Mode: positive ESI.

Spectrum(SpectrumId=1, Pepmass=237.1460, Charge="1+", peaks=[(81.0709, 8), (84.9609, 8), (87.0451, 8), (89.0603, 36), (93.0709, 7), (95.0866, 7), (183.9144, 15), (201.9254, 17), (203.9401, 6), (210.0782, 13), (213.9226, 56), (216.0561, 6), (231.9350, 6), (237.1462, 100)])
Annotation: The ion is C12H22NaO3+. This ion alone may not settle the call. Observed at 232 s.

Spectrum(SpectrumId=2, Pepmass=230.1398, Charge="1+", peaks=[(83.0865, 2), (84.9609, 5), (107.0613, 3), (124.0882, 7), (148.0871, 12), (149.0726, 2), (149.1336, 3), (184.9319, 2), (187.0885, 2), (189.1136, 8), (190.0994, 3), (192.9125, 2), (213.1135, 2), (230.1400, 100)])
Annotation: Tentative composition C12H16N5+. Observed at 238 s.

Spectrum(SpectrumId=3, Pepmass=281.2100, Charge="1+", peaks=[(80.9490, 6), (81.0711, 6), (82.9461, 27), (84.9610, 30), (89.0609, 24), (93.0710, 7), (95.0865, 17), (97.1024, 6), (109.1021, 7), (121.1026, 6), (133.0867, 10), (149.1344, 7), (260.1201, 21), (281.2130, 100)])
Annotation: Small ions: 133.0867 C6H13O3+. No formula scored well. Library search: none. Observed at 239 s.

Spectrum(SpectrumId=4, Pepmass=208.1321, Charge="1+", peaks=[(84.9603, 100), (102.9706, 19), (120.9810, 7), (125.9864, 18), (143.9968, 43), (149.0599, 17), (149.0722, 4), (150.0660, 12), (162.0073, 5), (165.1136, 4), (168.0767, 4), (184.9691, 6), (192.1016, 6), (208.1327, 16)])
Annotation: Tentative composition C12H18NO2+. Much of the strong signal is not assigned to this ion. Observed at 243 s.

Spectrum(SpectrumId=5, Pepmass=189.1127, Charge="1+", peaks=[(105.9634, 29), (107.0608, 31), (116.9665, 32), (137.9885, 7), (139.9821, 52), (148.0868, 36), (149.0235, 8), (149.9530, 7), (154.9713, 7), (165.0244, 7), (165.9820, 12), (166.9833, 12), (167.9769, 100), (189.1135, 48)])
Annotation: Tentative composition C9H17O4+. Much of the strong signal is not assigned to this ion. Observed at 248 s.

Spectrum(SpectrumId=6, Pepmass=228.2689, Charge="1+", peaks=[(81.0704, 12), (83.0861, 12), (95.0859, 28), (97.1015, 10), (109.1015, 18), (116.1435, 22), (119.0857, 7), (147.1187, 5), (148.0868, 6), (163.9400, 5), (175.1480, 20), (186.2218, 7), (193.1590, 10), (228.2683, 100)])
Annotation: The ion is C15H34N+. Observed at 250 s.

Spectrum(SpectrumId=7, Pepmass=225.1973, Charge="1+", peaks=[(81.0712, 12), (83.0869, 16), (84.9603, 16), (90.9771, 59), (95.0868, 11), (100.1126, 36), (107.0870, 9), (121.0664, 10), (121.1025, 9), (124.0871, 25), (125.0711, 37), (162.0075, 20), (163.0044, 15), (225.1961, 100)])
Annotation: Tentative composition C13H25N2O+. This spectrum alone may not be enough to confirm it. Observed at 252 s.

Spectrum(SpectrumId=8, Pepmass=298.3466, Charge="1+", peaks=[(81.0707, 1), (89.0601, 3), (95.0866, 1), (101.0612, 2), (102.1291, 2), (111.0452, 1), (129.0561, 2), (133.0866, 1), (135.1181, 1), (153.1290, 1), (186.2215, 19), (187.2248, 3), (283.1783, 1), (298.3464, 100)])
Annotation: Tentative composition C20H44N+. Likely class: Organonitrogen compounds. Observed at 255 s.
Annotated peaks: 186.2215 C12H28N+; 298.3464 C20H44N+ precursor

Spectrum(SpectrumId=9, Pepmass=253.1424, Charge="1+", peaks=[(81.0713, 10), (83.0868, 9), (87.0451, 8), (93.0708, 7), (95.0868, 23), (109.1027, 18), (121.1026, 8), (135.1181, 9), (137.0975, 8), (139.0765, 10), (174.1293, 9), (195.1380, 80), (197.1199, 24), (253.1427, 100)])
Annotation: Tentative composition C14H21O4+. This spectrum alone may not be enough to confirm it. Observed at 257 s.
Annotated peaks: 87.0451 C4H7O2+; 93.0708 C7H9+; 135.1181 C10H15+; 139.0765 C8H11O2+; 195.1380 C12H19O2+ (loss of C2H2O2); 253.1427 C14H21O4+ precursor

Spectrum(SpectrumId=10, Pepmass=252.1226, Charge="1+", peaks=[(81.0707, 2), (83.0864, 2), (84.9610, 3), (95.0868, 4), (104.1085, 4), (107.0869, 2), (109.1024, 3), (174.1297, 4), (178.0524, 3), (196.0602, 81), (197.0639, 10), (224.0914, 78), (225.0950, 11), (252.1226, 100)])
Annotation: Mass differences fit C2H4 to 224.0914, C4H8 to 196.0602. Tentative formulas, best first: C13H18NO4+ (50% of fragment height). If C13H18NO4+: fragments: 224.0914 C11H14NO4+, 196.0602 C9H10NO4+. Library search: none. Observed at 263 s.

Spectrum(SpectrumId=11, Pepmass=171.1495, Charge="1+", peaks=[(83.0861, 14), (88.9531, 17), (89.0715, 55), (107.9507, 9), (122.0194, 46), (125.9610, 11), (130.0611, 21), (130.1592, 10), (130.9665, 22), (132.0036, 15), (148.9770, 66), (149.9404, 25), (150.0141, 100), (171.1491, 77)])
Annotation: Tentative composition C9H19N2O+. This spectrum alone may not be enough to confirm it. Much of the strong signal is not assigned to this ion. Observed at 265 s.

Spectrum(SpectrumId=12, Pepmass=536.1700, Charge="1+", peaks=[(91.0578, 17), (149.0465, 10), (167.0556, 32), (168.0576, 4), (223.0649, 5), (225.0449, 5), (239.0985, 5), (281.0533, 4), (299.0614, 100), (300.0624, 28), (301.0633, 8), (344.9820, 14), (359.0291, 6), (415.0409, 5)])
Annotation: Reads as siloxane background ion. Observed at 275 s.

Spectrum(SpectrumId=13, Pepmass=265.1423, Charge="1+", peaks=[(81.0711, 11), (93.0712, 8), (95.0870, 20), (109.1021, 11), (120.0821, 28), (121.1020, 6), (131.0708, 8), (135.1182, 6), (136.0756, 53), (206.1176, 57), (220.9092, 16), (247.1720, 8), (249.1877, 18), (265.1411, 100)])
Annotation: Small ions: 131.0708 C6H11O3+, 121.1020 C9H13+, 109.1021 C8H13+. No formula scored well. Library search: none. Observed at 275 s.

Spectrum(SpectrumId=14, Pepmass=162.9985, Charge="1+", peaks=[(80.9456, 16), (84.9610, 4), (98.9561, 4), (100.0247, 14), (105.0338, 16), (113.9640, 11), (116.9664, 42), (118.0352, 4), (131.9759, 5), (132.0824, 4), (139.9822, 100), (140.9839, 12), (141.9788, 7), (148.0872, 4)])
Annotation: Reads as inorganic or metal-containing ion. Observed at 276 s.

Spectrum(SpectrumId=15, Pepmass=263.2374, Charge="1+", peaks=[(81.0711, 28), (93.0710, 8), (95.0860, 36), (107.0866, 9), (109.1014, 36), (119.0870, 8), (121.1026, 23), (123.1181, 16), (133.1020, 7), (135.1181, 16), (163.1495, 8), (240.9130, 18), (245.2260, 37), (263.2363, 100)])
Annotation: The ion is C18H31O+. This scan alone may not settle the call. Observed at 279 s.
Annotated peaks: 93.0710 C7H9+; 95.0860 C7H11+; 107.0866 C8H11+; 109.1014 C8H13+; 123.1181 C9H15+; 133.1020 C10H13+; 135.1181 C10H15+; 163.1495 C12H19+; 245.2260 C18H29+ (loss of H2O); 263.2363 C18H31O+ precursor

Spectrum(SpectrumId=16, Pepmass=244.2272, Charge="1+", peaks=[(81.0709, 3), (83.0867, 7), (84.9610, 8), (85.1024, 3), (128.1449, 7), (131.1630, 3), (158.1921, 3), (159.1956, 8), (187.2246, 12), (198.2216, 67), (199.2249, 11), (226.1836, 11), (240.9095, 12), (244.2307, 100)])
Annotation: Likely formula C14H29NO2 ([M+H]+, ion C14H30NO2+). Observed at 281 s.

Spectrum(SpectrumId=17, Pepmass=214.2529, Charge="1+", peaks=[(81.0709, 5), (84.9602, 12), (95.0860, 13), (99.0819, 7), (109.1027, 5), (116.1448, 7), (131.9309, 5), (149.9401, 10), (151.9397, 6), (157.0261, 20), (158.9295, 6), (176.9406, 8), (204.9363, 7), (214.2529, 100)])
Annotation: Tentative composition C14H32N+. Observed at 282 s.

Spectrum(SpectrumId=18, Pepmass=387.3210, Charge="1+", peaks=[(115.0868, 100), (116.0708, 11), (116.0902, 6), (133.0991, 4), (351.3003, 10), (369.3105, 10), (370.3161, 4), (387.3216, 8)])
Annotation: Tentatively 3-hydroxyhexadecanoyl ornithine, CCCCCCCCCCCCCC(O)CC(=O)NC(CCCN)C(=O)O or a related isomer (C21H42N2O4, [M+H]+). Likely class: Carboxylic acids and derivatives. Observed at 283 s.
Possible structures for C21H42N2O4 [M+H]+ (probability): 3-hydroxyhexadecanoyl ornithine, CCCCCCCCCCCCCC(O)CC(=O)NC(CCCN)C(=O)O: 0.62; something else: 0.38
Annotated peaks: 115.0868 C5H11N2O+; 116.0708 C5H10NO2+; 351.3003 C21H39N2O2+ (loss of 2 H2O); 369.3105 C21H41N2O3+ (loss of H2O); 387.3216 C21H43N2O4+ precursor

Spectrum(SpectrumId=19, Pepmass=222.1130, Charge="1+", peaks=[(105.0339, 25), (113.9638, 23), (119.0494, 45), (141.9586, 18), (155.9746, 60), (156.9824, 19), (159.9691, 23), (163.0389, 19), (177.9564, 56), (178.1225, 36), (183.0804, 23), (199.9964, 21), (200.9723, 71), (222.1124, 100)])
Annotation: The ion is C12H16NO3+. Much of the strong signal is not assigned to this ion. Observed at 285 s.

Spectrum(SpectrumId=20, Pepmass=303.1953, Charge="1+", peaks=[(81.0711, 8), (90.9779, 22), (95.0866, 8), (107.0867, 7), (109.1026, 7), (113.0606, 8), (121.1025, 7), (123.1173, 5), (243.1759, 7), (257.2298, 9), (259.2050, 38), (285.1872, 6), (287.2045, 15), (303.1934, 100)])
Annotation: Mass differences fit CO2 to 259.2050, C2H4O2 to 243.1759. Small ions: 123.1173 C9H15+, 113.0606 C6H9O2+. No formula scored well. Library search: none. Observed at 288 s.

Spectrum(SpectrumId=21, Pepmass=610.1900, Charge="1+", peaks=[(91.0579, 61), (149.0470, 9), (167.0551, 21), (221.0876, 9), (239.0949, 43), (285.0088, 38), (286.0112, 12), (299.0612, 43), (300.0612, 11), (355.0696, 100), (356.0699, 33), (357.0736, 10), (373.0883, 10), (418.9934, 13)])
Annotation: Reads as siloxane background ion. Observed at 289 s.

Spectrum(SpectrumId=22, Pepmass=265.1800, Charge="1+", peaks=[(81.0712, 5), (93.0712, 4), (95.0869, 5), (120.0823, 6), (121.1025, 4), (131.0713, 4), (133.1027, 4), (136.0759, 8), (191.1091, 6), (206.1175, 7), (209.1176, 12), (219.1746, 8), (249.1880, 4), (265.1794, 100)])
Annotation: Mass differences fit CH2O2 to 219.1746, C4H8 to 209.1176. Small ions: 131.0713 C6H11O3+. No formula scored well. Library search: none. Observed at 294 s.

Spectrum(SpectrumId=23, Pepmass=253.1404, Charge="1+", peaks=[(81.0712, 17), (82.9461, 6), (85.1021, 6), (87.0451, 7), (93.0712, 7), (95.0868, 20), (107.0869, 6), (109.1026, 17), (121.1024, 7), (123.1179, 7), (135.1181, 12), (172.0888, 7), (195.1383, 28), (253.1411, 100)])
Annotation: Small ions: 123.1179 C9H15+, 85.1021 C6H13+. No formula scored well. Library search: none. Observed at 295 s.

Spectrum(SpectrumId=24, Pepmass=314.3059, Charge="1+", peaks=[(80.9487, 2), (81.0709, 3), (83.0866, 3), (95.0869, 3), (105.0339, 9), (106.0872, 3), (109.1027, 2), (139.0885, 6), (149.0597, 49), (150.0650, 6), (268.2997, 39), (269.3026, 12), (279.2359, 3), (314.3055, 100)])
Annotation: Tentative composition C19H40NO2+. Observed at 296 s.

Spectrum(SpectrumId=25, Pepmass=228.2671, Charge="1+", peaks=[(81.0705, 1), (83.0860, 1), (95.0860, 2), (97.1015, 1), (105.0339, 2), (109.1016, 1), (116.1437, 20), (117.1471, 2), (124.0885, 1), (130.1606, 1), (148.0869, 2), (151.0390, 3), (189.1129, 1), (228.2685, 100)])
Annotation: Small ions: 116.1437 C7H18N+. No formula scored well. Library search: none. Observed at 301 s.

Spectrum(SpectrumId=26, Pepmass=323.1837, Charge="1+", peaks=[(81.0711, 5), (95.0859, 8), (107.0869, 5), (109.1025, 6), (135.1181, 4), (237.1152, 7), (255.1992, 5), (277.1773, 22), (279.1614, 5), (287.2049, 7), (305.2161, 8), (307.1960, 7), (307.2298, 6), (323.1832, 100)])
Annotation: Small ions: 95.0859 C7H11+. No formula scored well. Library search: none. Observed at 307 s.

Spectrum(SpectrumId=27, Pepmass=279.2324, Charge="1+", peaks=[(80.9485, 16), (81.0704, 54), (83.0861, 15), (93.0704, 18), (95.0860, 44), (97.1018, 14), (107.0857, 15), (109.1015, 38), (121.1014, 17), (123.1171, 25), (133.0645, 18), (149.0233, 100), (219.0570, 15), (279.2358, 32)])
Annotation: The ion is C18H31O2+. Likely class: Fatty Acyls. Observed at 308 s.
Annotated peaks: 81.0704 C6H9+; 83.0861 C6H11+; 93.0704 C7H9+; 95.0860 C7H11+; 97.1018 C7H13+; 107.0857 C8H11+; 109.1015 C8H13+; 121.1014 C9H13+; 123.1171 C9H15+; 133.0645 C9H9O+; 279.2358 C18H31O2+ precursor

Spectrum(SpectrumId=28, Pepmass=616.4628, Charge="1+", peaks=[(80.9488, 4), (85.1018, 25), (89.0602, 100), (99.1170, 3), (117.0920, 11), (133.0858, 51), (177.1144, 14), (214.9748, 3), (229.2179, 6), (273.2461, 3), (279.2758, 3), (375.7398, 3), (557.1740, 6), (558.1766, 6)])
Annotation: Tentatively CCCCCCCCCCOCCOCCOCCOCCOCCOCCOCCOCCOCCOCCO or a related isomer (C30H62O11, [M+NH4]+). Likely class: Organooxygen compounds. Observed at 311 s.
Possible structures for C30H62O11 [M+NH4]+ (probability): CCCCCCCCCCOCCOCCOCCOCCOCCOCCOCCOCCOCCOCCO: 0.60; something else: 0.40
Annotated peaks: 85.1018 C6H13+; 89.0602 C4H9O2+; 117.0920 C6H13O2+; 133.0858 C6H13O3+; 177.1144 C11H15NO+•

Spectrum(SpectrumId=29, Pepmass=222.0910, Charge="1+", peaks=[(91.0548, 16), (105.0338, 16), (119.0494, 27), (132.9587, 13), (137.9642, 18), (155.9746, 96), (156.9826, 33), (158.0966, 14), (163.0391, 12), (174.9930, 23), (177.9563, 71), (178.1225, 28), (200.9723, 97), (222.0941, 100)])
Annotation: Reads as iron adduct ion (FeC8H22O3+). Observed at 311 s.

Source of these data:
Mass spectrometer: Q Exactive
Study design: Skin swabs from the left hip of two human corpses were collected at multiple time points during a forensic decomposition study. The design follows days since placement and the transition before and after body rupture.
Run type: blank
Data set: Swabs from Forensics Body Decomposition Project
